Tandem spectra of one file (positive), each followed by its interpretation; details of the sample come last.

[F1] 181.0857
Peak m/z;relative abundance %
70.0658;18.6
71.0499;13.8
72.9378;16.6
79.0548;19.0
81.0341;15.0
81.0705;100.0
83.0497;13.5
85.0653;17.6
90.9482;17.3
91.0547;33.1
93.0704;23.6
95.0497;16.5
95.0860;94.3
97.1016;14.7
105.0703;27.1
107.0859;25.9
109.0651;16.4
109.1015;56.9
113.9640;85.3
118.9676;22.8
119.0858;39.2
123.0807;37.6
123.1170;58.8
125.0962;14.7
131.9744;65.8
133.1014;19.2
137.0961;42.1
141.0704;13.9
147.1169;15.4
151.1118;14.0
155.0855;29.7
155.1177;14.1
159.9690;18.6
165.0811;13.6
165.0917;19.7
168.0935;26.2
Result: Mass differences fit CO2 to 137.0961, C2H2O3 to 107.0859, C3H2O3 to 95.0860. By mass alone: 165.0917 C10H13O2+, 137.0961 C9H13O+, 133.1014 C10H13+, 125.0962 C8H13O+, 123.0807 C8H11O+, 119.0858 C9H11+, 109.1015 C8H13+, 109.0651 C7H9O+, 107.0859 C8H11+, 105.0703 C8H9+, 97.1016 C7H13+, 95.0860 C7H11+, 95.0497 C6H7O+, 93.0704 C7H9+, 91.0547 C7H7+, 85.0653 C5H9O+, 83.0497 C5H7O+, 81.0705 C6H9+, 81.0341 C5H5O+, 79.0548 C6H7+. Often a marker: 91.0547 (benzyl or tropylium); isomers are possible. Formula: undetermined. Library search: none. Retention time: 644 s.

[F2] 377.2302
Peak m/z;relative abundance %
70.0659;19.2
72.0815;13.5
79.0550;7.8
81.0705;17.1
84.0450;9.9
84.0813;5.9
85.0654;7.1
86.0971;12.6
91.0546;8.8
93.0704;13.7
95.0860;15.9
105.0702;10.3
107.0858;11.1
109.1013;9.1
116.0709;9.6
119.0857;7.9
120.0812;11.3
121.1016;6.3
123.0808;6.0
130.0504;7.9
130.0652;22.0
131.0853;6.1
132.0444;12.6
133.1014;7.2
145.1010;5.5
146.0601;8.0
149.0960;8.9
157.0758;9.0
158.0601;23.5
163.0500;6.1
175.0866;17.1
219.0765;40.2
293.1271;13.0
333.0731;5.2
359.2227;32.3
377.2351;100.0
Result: By mass alone: 157.0758 C10H9N2+, 149.0960 C10H13O+, 145.1010 C11H13+, 133.1014 C10H13+, 131.0853 C10H11+, 130.0652 C9H8N+, 130.0504 C5H8NO3+, 123.0808 C8H11O+, 121.1016 C9H13+, 120.0812 C8H10N+, 119.0857 C9H11+, 116.0709 C5H10NO2+, 109.1013 C8H13+, 107.0858 C8H11+, 105.0702 C8H9+, 95.0860 C7H11+, 93.0704 C7H9+, 91.0546 C7H7+, 85.0654 C5H9O+, 84.0813 C5H10N+. Often a marker: 130.0652 (indole methylene), 120.0812 (phenylalanine immonium), 91.0546 (benzyl or tropylium); isomers are possible. Formula: undetermined. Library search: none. Retention time: 644 s.

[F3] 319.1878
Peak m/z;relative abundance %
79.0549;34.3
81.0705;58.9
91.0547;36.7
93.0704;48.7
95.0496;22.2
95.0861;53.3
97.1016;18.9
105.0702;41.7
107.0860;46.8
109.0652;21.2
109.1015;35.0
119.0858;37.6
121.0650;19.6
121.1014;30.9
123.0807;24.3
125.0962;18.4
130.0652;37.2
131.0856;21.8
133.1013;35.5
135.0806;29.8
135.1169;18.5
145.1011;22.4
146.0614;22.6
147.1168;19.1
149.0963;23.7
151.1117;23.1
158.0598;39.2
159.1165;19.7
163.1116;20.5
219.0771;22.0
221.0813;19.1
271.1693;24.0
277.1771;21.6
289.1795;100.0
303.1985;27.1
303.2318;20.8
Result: Mass differences fit C2H2O to 277.1771. By mass alone: 163.1116 C11H15O+, 151.1117 C10H15O+, 149.0963 C10H13O+, 147.1168 C11H15+, 135.1169 C10H15+, 135.0806 C9H11O+, 133.1013 C10H13+, 130.0652 C9H8N+, 125.0962 C8H13O+, 123.0807 C8H11O+, 121.1014 C9H13+, 121.0650 C8H9O+, 119.0858 C9H11+, 109.1015 C8H13+, 109.0652 C7H9O+, 107.0860 C8H11+, 105.0702 C8H9+, 97.1016 C7H13+, 95.0861 C7H11+, 95.0496 C6H7O+, 93.0704 C7H9+, 91.0547 C7H7+, 81.0705 C6H9+. Often a marker: 130.0652 (indole methylene), 91.0547 (benzyl or tropylium); isomers are possible. Formula: undetermined. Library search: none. Retention time: 646 s.

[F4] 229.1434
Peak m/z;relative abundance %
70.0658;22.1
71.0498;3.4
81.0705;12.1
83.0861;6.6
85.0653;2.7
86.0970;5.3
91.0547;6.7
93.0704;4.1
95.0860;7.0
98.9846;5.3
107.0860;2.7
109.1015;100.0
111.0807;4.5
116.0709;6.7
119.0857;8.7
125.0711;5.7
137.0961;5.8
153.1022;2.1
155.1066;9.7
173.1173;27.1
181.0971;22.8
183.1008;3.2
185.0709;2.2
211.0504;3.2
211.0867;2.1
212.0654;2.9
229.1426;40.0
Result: By mass alone: 173.1173 C9H17O3+, 155.1066 C9H15O2+, 137.0961 C9H13O+, 109.1015 C8H13+, 95.0860 C7H11+, 86.0970 C5H12N+, 83.0861 C6H11+, 81.0705 C6H9+. Formula: undetermined. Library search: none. Retention time: 650 s.

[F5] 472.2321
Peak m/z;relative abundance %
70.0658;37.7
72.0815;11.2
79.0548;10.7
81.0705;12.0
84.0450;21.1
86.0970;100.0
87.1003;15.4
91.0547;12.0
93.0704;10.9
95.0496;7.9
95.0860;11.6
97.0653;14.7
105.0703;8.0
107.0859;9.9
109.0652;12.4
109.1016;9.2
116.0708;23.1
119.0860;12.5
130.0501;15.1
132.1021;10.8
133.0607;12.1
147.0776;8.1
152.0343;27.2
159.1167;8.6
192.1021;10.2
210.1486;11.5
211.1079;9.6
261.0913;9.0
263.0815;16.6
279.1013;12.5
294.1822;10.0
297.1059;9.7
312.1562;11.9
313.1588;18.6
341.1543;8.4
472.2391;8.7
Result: Tentative composition C26H34NO7+. Another ion of the same compound would help confirm this. (p = 0.60). Retention time: 652 s.
Annotated peaks: 70.0658 C4H8N+; 72.0815 C4H10N+; 79.0548 C6H7+; 81.0705 C6H9+; 84.0450 C4H6NO+; 86.0970 C5H12N+; 91.0547 C7H7+; 93.0704 C7H9+; 95.0496 C6H7O+; 95.0860 C7H11+; 97.0653 C6H9O+; 105.0703 C8H9+; 107.0859 C8H11+; 109.0652 C7H9O+; 109.1016 C8H13+; 116.0708 C5H10NO2+; 119.0860 C9H11+; 130.0501 C5H8NO3+; 132.1021 C6H14NO2+; 152.0343 C7H6NO3+; 159.1167 C12H15+; 192.1021 C11H14NO2+; 210.1486 C12H20NO2+; 279.1013 C18H15O3+; 313.1588 C23H21O+; 341.1543 C24H21O2+; 472.2391 C26H34NO7+ precursor

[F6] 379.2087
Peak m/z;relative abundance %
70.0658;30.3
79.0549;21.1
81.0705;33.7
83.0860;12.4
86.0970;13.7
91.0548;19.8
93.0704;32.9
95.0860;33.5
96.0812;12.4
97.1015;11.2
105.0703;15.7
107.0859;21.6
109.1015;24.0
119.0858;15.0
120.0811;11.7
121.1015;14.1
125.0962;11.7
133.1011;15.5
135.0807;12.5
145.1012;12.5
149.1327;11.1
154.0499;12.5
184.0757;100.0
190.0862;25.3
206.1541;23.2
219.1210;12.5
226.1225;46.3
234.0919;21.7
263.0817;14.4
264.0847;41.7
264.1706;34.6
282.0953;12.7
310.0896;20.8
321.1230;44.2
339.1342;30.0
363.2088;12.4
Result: By mass alone: 154.0499 C7H8NO3+, 149.1327 C11H17+, 145.1012 C11H13+, 135.0807 C9H11O+, 133.1011 C10H13+, 125.0962 C8H13O+, 121.1015 C9H13+, 120.0811 C8H10N+, 119.0858 C9H11+, 109.1015 C8H13+, 107.0859 C8H11+, 105.0703 C8H9+, 97.1015 C7H13+, 96.0812 C6H10N+, 95.0860 C7H11+, 93.0704 C7H9+, 91.0548 C7H7+, 86.0970 C5H12N+, 83.0860 C6H11+, 81.0705 C6H9+. Often a marker: 91.0548 (benzyl or tropylium); isomers are possible. Formula: undetermined. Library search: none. Retention time: 649 s.

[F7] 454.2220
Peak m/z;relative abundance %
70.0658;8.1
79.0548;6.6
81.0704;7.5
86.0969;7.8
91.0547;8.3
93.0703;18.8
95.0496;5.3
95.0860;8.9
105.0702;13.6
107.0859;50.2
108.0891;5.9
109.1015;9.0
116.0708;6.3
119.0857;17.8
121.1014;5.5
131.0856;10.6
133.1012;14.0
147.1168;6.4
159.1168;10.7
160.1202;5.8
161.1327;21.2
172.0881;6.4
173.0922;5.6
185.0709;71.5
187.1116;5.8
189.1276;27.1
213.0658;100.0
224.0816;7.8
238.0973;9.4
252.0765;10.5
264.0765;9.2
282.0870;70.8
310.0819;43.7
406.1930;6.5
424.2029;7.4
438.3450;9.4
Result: Composition C26H32NO6+; not identified further. A better scan would help confirm this. Retention time: 648 s.

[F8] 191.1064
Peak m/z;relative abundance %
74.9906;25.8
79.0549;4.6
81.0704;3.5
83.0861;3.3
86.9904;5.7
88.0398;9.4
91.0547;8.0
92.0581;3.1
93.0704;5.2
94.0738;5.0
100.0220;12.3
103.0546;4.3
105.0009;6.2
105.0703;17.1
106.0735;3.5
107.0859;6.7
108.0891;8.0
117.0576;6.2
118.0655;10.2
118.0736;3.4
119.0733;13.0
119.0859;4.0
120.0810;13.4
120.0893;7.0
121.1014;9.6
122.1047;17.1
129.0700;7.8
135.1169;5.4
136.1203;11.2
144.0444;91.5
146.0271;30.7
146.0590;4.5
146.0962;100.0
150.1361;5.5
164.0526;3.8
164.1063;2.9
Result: By mass alone: 135.1169 C10H15+, 129.0700 C10H9+, 121.1014 C9H13+, 120.0810 C8H10N+, 118.0655 C8H8N+, 107.0859 C8H11+, 105.0703 C8H9+, 93.0704 C7H9+, 91.0547 C7H7+. Formula: undetermined. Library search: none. Retention time: 640 s.

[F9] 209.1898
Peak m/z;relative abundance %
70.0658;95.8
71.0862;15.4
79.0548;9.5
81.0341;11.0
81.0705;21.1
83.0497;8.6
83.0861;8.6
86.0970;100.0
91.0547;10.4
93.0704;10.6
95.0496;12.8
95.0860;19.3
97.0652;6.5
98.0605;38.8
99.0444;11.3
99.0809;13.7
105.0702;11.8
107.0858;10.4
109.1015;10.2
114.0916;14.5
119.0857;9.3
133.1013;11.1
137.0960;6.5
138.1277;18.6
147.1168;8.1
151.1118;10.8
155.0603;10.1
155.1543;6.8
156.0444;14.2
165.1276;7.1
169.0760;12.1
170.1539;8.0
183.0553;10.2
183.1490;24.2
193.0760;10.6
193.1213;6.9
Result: By mass alone: 165.1276 C11H17O+, 155.1543 C9H19N2+, 151.1118 C10H15O+, 138.1277 C9H16N+, 137.0960 C9H13O+, 109.1015 C8H13+, 107.0858 C8H11+, 99.0809 C6H11O+, 97.0652 C6H9O+, 95.0860 C7H11+, 95.0496 C6H7O+, 93.0704 C7H9+, 83.0861 C6H11+, 83.0497 C5H7O+, 81.0705 C6H9+, 81.0341 C5H5O+, 79.0548 C6H7+. Formula: undetermined. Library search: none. Retention time: 644 s.

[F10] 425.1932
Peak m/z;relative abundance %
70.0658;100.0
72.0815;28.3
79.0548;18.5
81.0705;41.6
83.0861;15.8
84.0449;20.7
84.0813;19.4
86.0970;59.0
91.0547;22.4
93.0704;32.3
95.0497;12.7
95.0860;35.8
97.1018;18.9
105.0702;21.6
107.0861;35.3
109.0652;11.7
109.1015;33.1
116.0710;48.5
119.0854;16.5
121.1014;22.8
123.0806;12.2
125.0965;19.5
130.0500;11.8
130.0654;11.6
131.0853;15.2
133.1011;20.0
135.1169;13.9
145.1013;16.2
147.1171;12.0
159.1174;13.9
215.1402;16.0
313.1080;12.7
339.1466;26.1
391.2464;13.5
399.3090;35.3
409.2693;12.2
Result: By mass alone: 159.1174 C12H15+, 147.1171 C11H15+, 145.1013 C11H13+, 135.1169 C10H15+, 133.1011 C10H13+, 130.0654 C9H8N+, 130.0500 C5H8NO3+, 125.0965 C8H13O+, 123.0806 C8H11O+, 121.1014 C9H13+, 119.0854 C9H11+, 116.0710 C5H10NO2+, 109.1015 C8H13+, 109.0652 C7H9O+, 107.0861 C8H11+, 105.0702 C8H9+, 95.0860 C7H11+, 95.0497 C6H7O+, 93.0704 C7H9+, 91.0547 C7H7+, 86.0970 C5H12N+, 84.0813 C5H10N+, 84.0449 C4H6NO+, 83.0861 C6H11+, 79.0548 C6H7+. Often a marker: 91.0547 (benzyl or tropylium), 86.0970 (leucine or isoleucine immonium), 84.0813 (lysine or pipecolate immonium); isomers are possible. Formula: undetermined. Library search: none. Retention time: 642 s.

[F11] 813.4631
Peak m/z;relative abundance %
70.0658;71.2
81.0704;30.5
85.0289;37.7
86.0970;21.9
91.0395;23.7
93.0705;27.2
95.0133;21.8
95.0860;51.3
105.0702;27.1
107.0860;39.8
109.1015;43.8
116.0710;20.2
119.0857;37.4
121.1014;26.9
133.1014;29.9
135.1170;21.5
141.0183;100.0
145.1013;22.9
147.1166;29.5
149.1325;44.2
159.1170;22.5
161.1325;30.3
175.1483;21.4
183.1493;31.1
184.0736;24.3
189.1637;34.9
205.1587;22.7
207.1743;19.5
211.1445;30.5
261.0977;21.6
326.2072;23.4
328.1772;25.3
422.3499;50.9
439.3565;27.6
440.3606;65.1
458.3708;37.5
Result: By mass alone: 161.1325 C12H17+, 159.1170 C12H15+, 149.1325 C11H17+, 147.1166 C11H15+, 145.1013 C11H13+, 141.0183 C6H5O4+, 135.1170 C10H15+, 133.1014 C10H13+, 121.1014 C9H13+, 119.0857 C9H11+, 116.0710 C5H10NO2+, 109.1015 C8H13+, 107.0860 C8H11+, 105.0702 C8H9+, 95.0860 C7H11+, 95.0133 C5H3O2+, 93.0705 C7H9+, 91.0395 C3H7O3+, 86.0970 C5H12N+, 85.0289 C4H5O2+, 81.0704 C6H9+. Formula: undetermined. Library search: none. Retention time: 651 s.

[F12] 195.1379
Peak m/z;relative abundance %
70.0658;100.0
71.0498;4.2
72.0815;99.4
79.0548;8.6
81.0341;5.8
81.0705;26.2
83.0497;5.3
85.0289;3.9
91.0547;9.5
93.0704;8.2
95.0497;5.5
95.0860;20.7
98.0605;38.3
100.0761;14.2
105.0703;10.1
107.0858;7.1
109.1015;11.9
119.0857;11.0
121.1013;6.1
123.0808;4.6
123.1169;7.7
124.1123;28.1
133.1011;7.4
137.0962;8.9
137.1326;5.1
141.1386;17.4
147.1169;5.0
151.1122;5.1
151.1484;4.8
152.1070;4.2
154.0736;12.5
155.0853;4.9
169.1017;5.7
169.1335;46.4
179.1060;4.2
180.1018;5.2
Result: By mass alone: 151.1122 C10H15O+, 147.1169 C11H15+, 141.1386 C8H17N2+, 137.1326 C10H17+, 137.0962 C9H13O+, 133.1011 C10H13+, 124.1123 C8H14N+, 123.1169 C9H15+, 121.1013 C9H13+, 119.0857 C9H11+, 109.1015 C8H13+, 107.0858 C8H11+, 105.0703 C8H9+, 95.0860 C7H11+, 95.0497 C6H7O+, 93.0704 C7H9+, 91.0547 C7H7+, 83.0497 C5H7O+, 81.0705 C6H9+, 81.0341 C5H5O+, 79.0548 C6H7+. Formula: undetermined. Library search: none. Retention time: 642 s.

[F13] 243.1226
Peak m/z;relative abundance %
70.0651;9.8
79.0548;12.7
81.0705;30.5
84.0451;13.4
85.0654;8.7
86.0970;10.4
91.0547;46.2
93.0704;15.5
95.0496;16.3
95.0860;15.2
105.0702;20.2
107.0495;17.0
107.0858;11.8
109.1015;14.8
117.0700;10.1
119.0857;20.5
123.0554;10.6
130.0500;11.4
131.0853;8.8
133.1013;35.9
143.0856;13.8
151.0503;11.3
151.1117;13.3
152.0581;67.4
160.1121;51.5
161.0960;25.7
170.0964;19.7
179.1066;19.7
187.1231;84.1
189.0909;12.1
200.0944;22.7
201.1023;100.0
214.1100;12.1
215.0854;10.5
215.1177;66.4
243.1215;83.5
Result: Mass differences fit 3 H2O to 189.0909, CH2O2 + H2O to 179.1066, C6H10O5 to 81.0705. By mass alone: 170.0964 C12H12N+, 160.1121 C11H14N+, 151.1117 C10H15O+, 133.1013 C10H13+, 123.0554 C6H7N2O+, 119.0857 C9H11+, 109.1015 C8H13+, 107.0858 C8H11+, 107.0495 C7H7O+, 105.0702 C8H9+, 95.0860 C7H11+, 95.0496 C6H7O+, 93.0704 C7H9+, 91.0547 C7H7+, 86.0970 C5H12N+, 85.0654 C5H9O+, 81.0705 C6H9+, 79.0548 C6H7+, 70.0651 C4H8N+. Often a marker: 91.0547 (benzyl or tropylium); isomers are possible. Formula: undetermined. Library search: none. Retention time: 640 s.

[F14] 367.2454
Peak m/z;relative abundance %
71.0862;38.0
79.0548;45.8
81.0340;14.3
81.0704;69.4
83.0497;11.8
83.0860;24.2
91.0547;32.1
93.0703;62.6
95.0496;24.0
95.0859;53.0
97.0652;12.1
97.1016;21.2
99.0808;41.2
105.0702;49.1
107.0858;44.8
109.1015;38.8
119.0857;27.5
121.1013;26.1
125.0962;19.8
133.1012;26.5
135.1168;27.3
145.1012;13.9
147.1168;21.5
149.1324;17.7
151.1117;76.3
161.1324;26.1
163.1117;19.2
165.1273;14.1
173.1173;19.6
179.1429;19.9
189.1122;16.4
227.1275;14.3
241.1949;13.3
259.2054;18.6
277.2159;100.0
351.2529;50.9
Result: By mass alone: 173.1173 C9H17O3+, 165.1273 C11H17O+, 163.1117 C11H15O+, 161.1324 C12H17+, 151.1117 C10H15O+, 149.1324 C11H17+, 147.1168 C11H15+, 145.1012 C11H13+, 135.1168 C10H15+, 133.1012 C10H13+, 125.0962 C8H13O+, 121.1013 C9H13+, 119.0857 C9H11+, 109.1015 C8H13+, 107.0858 C8H11+, 105.0702 C8H9+, 99.0808 C6H11O+, 97.1016 C7H13+, 97.0652 C6H9O+, 95.0859 C7H11+, 95.0496 C6H7O+, 93.0703 C7H9+, 91.0547 C7H7+, 83.0860 C6H11+, 83.0497 C5H7O+, 81.0704 C6H9+, 81.0340 C5H5O+, 79.0548 C6H7+. Often a marker: 91.0547 (benzyl or tropylium); isomers are possible. Formula: undetermined. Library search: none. Retention time: 645 s.

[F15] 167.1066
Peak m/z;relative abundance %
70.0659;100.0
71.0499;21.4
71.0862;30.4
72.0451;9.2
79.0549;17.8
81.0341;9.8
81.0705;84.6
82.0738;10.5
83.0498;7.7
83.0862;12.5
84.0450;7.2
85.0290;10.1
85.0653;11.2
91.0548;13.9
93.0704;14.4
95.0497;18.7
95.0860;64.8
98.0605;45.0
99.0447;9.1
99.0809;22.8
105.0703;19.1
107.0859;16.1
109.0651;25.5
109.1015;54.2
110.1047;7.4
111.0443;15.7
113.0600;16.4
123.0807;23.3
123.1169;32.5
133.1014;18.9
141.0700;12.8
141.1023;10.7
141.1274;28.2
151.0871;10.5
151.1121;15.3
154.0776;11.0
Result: Mass differences fit CO2 to 123.1169, C4H8 to 111.0443, C2H4O2 to 107.0859. By mass alone: 151.1121 C10H15O+, 151.0871 C8H11N2O+, 133.1014 C10H13+, 123.1169 C9H15+, 123.0807 C8H11O+, 113.0600 C6H9O2+, 111.0443 C6H7O2+, 109.1015 C8H13+, 109.0651 C7H9O+, 107.0859 C8H11+, 105.0703 C8H9+, 99.0809 C6H11O+, 99.0447 C5H7O2+, 98.0605 C5H8NO+, 95.0860 C7H11+, 95.0497 C6H7O+, 93.0704 C7H9+, 91.0548 C7H7+, 85.0653 C5H9O+, 85.0290 C4H5O2+, 83.0498 C5H7O+. Formula: undetermined. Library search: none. Retention time: 641 s.

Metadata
Species named by the depositors: Streptomyces
Mass spectrometer: Q Exactive
Study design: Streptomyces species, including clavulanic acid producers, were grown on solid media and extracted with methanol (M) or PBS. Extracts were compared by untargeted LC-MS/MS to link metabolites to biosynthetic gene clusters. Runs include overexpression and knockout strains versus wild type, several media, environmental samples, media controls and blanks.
This injection: medium: SY; extract: methanol; genotype: wild type
Dataset: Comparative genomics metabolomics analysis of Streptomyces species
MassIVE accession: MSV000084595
